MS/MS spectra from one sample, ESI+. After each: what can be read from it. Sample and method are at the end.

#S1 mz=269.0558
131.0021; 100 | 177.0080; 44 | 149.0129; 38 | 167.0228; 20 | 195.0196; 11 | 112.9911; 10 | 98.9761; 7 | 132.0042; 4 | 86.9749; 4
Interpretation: Likely metal adduct ion. It comes off at 0.1 min.

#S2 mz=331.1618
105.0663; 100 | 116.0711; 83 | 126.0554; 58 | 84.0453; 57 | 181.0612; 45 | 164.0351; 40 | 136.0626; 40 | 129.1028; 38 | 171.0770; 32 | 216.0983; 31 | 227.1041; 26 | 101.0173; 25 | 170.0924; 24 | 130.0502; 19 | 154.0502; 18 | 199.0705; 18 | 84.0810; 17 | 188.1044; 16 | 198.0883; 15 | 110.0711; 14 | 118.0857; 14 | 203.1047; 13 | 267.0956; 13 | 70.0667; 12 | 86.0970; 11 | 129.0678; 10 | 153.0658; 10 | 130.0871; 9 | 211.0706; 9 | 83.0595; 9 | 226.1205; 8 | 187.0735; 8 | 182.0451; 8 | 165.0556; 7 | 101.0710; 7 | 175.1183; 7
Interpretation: Tentatively Ser-Gln-Pro, NC(=O)CCC(NC(=O)C(N)CO)C(=O)N1CCCC1C(=O)O or a related isomer (C13H22N4O6, [M+H]+). It comes off at 0.4 min.
Annotated peaks: 84.0453: C4H6NO+; 84.0810: C5H10N+; 86.0970: C5H12N+; 101.0710: C4H9N2O+; 105.0663: C3H9N2O2+; 110.0711: C5H8N3+; 116.0711: C5H10NO2+; 126.0554: C6H8NO2+; 129.1028: C6H13N2O+; 130.0502: C5H8NO3+; 130.0871: C6H12NO2+; 136.0626: C7H8N2O+•; 153.0658: C7H9N2O2+; 154.0502: C7H8NO3+; 164.0351: C8H6NO3+; 165.0556: C9H9O3+; 170.0924: C7H12N3O2+; 171.0770: C7H11N2O3+; 181.0612: C8H9N2O3+; 182.0451: C8H8NO4+; 188.1044: C7H14N3O3+; 198.0883: C8H12N3O3+; 216.0983: C8H14N3O4+; 227.1041: C10H15N2O4+
Structure candidates for C13H22N4O6 [M+H]+, most likely first: Ser-Gln-Pro, NC(=O)CCC(NC(=O)C(N)CO)C(=O)N1CCCC1C(=O)O, p=0.65; none of these, p=0.35

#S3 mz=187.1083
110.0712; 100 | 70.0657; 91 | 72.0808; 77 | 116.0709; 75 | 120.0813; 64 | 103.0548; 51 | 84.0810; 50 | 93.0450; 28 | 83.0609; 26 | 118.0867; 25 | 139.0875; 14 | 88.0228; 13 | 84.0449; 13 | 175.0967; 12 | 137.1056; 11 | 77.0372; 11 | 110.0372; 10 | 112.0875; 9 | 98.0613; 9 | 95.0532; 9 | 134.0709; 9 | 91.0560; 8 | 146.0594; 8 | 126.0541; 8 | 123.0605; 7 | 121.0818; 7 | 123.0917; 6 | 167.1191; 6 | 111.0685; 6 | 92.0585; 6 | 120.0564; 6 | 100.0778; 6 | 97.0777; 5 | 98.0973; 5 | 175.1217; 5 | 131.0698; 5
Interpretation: Ion formula probably C8H15N2O3+. Likely class: Carboxylic acids and derivatives. It comes off at 0.4 min.
Annotated peaks: 70.0657: C4H8N+; 72.0808: C4H10N+; 83.0609: C4H7N2+; 84.0449: C4H6NO+; 84.0810: C5H10N+; 93.0450: C5H5N2+; 98.0613: C5H8NO+; 98.0973: C6H12N+; 116.0709: C5H10NO2+; 118.0867: C5H12NO2+; 123.0917: C7H11N2+; 131.0698: C6H11O3+; 139.0875: C7H11N2O+
Structure candidates for C8H14N2O3 [M+H]+, most likely first: Alanyl-proline, CC(N)C(=O)N1CCCC1C(=O)O, p=0.11; none of these, p=0.89

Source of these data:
Organism: Homo sapiens
Instrument: maXis
Treatment: before tooth brushing
Time: time point 1
Extract: methanol
Material: saliva
Dataset: SEED - Saliva Metabolomics
Repository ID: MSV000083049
